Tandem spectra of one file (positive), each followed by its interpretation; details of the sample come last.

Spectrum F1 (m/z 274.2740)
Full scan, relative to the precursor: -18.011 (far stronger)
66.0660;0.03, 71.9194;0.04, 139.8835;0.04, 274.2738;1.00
Best ion formula, uncertain: C16H36NO2+. Observed at 239 s. Collision energy 23.

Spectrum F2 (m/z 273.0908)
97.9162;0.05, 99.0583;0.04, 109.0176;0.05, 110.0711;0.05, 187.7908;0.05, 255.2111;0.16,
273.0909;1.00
Best ion formula, uncertain: C19H13O2+. This scan alone may not settle the call. The spectrum may be mixed. Observed at 240 s. Collision energy 23.

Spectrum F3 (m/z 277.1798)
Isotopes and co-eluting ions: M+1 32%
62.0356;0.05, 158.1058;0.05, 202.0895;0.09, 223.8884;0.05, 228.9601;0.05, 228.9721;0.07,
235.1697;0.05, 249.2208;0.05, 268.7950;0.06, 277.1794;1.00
Best ion formula, uncertain: C17H25O3+. This scan alone may not settle the call. Observed at 240 s. Collision energy 23.

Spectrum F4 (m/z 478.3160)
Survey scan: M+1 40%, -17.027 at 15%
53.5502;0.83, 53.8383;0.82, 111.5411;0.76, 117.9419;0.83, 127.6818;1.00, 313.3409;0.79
Best ion formula, uncertain: C27H44NO6+. This scan alone may not settle the call. Some main peaks are unassigned, so the spectrum may be mixed. Observed at 241 s. Collision energy 23.

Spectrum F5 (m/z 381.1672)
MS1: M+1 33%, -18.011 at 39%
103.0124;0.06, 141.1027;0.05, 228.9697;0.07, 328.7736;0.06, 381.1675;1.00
Best ion formula, uncertain: C21H26NaO5+. This ion alone may not settle the call. Observed at 241 s. Collision energy 23.

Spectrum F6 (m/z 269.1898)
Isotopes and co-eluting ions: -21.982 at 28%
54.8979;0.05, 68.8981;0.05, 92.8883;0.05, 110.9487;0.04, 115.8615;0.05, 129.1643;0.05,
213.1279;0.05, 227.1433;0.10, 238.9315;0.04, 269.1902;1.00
Best ion formula, uncertain: C19H25O+. Observed at 243 s. Collision energy 23.

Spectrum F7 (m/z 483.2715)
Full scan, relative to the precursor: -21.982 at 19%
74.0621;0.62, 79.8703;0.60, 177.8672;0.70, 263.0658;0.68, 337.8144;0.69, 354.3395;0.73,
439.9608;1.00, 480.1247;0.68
Best ion formula, uncertain: C27H40NaO6+. This ion alone may not settle the call. Some main peaks are unassigned, so the spectrum may be mixed. Observed at 244 s. Collision energy 23.

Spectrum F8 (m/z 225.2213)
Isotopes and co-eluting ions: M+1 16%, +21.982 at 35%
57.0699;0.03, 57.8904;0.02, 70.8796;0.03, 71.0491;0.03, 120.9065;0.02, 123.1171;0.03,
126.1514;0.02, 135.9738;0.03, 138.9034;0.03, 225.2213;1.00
Best ion formula, uncertain: C15H29O+. Observed at 245 s. Collision energy 23.

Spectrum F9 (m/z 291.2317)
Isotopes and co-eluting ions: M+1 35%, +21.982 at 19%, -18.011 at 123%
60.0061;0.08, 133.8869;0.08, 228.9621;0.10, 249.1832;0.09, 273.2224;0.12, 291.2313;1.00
Composition C19H31O2+; not identified further. Observed at 247 s. Collision energy 23.

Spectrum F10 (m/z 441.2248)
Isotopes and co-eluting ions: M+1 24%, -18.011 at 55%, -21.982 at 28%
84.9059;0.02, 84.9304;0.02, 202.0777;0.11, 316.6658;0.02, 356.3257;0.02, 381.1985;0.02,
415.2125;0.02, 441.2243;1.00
Best ion formula, uncertain: C24H34NaO6+. This ion alone may not settle the call. Estimated probability 0.69. Observed at 248 s. Collision energy 23.
Fragment ions: 441.2243: C24H34NaO6+ precursor; 202.0777: C16H10+•

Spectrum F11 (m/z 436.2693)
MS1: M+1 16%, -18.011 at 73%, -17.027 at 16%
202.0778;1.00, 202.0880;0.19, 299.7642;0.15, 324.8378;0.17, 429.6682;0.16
Best ion formula, uncertain: C24H38NO6+. This scan alone may not settle the call. Estimated probability 0.72. Observed at 249 s. Collision energy 23.
Fragment ions: 202.0778: C16H10+•

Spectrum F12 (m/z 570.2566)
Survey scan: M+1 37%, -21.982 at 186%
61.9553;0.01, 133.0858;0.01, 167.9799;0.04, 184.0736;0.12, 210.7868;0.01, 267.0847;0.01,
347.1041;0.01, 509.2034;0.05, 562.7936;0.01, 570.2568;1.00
Formula candidates: C31H37N3NaO6+ (77% of fragment height). Observed at 250 s. Collision energy 23.

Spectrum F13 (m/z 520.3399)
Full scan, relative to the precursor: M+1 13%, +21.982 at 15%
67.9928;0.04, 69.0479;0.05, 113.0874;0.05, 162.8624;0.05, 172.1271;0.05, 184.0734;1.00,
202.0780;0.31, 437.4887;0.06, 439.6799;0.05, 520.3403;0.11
Tentatively the lipid LPC 18:2 (C26H50NO7P, [M+H]+). Estimated probability 0.63. Observed at 250 s. Collision energy 23.
Fragment ions: 520.3403: C26H51NO7P+ precursor; 184.0734: C5H15NO4P+

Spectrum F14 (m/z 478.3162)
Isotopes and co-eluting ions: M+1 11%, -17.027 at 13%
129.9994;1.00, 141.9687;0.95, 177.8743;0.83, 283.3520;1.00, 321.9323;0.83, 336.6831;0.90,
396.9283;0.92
Best ion formula, uncertain: C27H44NO6+. This scan alone may not settle the call. Some main peaks are unassigned, so the spectrum may be mixed. Observed at 251 s. Collision energy 23.

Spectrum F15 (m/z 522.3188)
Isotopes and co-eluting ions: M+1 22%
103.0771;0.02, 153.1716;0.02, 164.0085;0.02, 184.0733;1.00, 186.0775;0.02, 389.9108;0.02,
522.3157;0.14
Best ion formula, uncertain: C25H49NO8P+. Estimated probability 0.77. Observed at 252 s. Collision energy 23.
Fragment ions: 522.3157: C25H49NO8P+ precursor; 184.0733: C5H15NO4P+

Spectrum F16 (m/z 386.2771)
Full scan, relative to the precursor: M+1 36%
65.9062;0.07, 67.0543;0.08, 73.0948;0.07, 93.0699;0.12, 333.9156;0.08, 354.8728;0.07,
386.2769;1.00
Composition C25H37O3+; not identified further. The selected precursor is its M+1 isotope peak. Observed at 252 s. Collision energy 23.

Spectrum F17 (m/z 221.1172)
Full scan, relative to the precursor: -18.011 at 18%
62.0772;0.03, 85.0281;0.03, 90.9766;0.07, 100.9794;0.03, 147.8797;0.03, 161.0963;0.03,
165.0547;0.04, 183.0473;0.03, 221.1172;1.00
Best ion formula, uncertain: C13H17O3+. This scan alone may not settle the call. Observed at 253 s. Collision energy 23.

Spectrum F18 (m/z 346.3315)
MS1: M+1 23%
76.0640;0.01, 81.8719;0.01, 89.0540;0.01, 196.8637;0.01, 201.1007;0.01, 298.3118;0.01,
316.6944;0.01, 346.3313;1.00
Best ion formula, uncertain: C20H44NO3+. Observed at 254 s. Collision energy 23.

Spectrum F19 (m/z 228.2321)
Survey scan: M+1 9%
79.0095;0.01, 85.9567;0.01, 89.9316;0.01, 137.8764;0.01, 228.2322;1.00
Composition C14H30NO+; not identified further. This scan alone may not settle the call. Observed at 254 s. Collision energy 23.

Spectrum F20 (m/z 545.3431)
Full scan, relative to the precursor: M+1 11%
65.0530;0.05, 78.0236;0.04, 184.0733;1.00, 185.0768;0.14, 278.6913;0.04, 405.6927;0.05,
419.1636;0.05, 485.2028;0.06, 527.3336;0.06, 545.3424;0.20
Likely formula C28H50NO7P ([M+H]+, ion C28H51NO7P+). The selected precursor is its M+1 isotope peak. Estimated probability 0.87. Observed at 255 s. Collision energy 23.

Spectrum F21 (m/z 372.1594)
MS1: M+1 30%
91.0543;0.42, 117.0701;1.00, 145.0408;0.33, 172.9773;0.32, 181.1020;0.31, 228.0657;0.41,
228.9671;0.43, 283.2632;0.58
Best ion formula, uncertain: C24H22NO3+. This scan alone may not settle the call. Estimated probability 0.87. Observed at 256 s. Collision energy 23.
Fragment ions: 228.0657: C13H10NO3+; 181.1020: C14H13+; 117.0701: C9H9+; 91.0543: C7H7+

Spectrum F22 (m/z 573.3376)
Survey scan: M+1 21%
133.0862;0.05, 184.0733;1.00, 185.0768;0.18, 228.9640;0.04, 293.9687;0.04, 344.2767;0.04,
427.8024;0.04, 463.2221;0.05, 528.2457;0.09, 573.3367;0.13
Best ion formula, uncertain: C29H51NO8P+. The selected precursor is its M+1 isotope peak. Estimated probability 0.71. Observed at 258 s. Collision energy 23.

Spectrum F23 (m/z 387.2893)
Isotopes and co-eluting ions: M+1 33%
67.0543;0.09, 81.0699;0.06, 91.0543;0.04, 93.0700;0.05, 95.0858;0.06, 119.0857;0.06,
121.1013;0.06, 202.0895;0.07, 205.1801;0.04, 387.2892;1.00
Best ion formula, uncertain: C25H39O3+. Estimated probability 0.81. Observed at 258 s. Collision energy 23.
Fragment ions: 387.2892: C25H39O3+ precursor; 205.1801: C11H25O3+; 121.1013: C9H13+; 119.0857: C9H11+; 95.0858: C7H11+; 93.0700: C7H9+; 91.0543: C7H7+; 81.0699: C6H9+; 67.0543: C5H7+
Structure candidates for C25H38O3 [M+H]+, most likely first: 0.36 6-epi-ophiobolin C, CC(C)=CCCC(C)C1CCC2(C)CC3C(C(=O)CC3(C)O)C(C=O)=CCC12; 0.06 Emericella D, CC(C)=CCCC1(C(=O)O)C2CC=C(C)CCC=C(C)CCC1C(C=O)CC2; 0.04 CC(CCC=O)C1CCC2C3CC=C4CC(OC=O)CCC4(C)C3CCC12C; 0.54 not listed

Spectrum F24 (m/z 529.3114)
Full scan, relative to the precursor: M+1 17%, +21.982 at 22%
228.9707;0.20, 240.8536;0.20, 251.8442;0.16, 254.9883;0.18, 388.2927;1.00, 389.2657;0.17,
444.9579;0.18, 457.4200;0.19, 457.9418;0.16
Best ion formula, uncertain: C27H47NO7P+. The selected precursor is its M+1 isotope peak. Observed at 259 s. Collision energy 23.

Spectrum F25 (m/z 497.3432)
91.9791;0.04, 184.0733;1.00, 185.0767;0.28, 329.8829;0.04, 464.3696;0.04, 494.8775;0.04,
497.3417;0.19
Best ion formula, uncertain: C24H51NO7P+. The selected precursor is its M+1 isotope peak. Estimated probability 0.86. Observed at 259 s. Collision energy 23.

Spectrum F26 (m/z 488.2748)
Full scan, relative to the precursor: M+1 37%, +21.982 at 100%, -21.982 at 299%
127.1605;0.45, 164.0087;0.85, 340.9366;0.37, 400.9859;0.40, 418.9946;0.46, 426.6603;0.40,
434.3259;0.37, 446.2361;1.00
Best ion formula, uncertain: C22H44NNaO7P+. This scan alone may not settle the call. Some main peaks are unassigned, so the spectrum may be mixed. Observed at 260 s. Collision energy 23.

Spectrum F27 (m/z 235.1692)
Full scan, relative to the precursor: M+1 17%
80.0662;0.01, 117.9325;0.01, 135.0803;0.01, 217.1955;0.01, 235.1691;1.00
Composition C15H23O2+; not identified further. Observed at 261 s. Collision energy 23.

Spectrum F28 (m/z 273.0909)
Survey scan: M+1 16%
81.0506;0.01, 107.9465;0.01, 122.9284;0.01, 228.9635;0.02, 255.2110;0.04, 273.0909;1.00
Best ion formula, uncertain: C19H13O2+. This scan alone may not settle the call. Observed at 261 s. Collision energy 23.

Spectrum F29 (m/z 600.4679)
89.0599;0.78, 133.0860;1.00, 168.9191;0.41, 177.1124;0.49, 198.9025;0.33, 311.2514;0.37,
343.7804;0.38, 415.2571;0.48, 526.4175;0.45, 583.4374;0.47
[M+NH4]+ of C30H62O10; probably Polidocanol, CCCCCCCCCCCCOCCOCCOCCOCCOCCOCCOCCOCCOCCO or a near isomer. Observed at 262 s. Collision energy 23.

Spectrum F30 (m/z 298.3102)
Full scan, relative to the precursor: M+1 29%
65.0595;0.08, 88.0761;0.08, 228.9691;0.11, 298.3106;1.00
Best ion formula, uncertain: C19H40NO+. Observed at 262 s. Collision energy 23.

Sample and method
Species: Homo sapiens
Instrument: Thermo Orbitrap Exploris 240
Study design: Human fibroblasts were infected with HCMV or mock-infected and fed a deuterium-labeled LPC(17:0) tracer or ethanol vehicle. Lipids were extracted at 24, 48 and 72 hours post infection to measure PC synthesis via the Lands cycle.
Treatment: mock infection
Strain: HFF-hTERT fibroblasts
Time: 48 hours post infection
Material: cultured fibroblast cells
Sample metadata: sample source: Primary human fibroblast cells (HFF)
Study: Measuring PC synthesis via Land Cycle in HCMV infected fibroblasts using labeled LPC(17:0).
